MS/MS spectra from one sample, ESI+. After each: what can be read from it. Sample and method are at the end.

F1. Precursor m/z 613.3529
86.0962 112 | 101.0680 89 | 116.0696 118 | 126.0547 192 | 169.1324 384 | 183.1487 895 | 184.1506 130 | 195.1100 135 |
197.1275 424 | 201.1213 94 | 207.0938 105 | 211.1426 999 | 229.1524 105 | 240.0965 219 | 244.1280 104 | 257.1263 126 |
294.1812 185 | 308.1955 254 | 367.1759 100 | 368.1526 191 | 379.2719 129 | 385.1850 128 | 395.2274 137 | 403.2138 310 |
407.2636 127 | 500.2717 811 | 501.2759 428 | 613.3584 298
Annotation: Fragments with one fitting formula: 116.0696 C5H10NO2+, 86.0962 C5H12N+. No confident formula. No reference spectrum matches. tR 176 s.

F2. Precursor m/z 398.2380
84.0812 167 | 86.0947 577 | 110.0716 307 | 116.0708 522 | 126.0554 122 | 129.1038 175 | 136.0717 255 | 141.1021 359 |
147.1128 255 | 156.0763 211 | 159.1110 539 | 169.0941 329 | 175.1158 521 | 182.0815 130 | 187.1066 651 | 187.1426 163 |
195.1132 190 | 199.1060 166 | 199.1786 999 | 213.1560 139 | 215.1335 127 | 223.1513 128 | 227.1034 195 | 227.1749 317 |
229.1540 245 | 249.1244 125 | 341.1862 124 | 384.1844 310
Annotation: Fragments with one fitting formula: 126.0554 C6H8NO2+, 116.0708 C5H10NO2+, 84.0812 C5H10N+. Possible markers: 84.0812 (lysine or pipecolate immonium). No confident formula. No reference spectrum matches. tR 177 s.

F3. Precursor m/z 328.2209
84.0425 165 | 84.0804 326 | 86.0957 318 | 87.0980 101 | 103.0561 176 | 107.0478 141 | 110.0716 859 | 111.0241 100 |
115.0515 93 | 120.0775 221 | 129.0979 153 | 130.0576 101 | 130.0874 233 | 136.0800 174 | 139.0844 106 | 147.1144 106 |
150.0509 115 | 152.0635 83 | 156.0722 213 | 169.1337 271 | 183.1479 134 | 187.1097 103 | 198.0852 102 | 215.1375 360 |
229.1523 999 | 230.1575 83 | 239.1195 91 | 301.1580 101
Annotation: Tentative composition C16H30N3O4+. This scan alone may not settle the call. tR 177 s.

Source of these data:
Organism or sample type: Mus musculus
Acquired on: maXis
Extract: methanol-water (7:3)
Treatment: gavage of Taurocholic acid
Health: healthy
Method: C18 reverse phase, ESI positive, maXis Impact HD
Material: jejunum
Background: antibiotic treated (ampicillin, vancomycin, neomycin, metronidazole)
Title: Antibiotic Mice All Tissue
Accession: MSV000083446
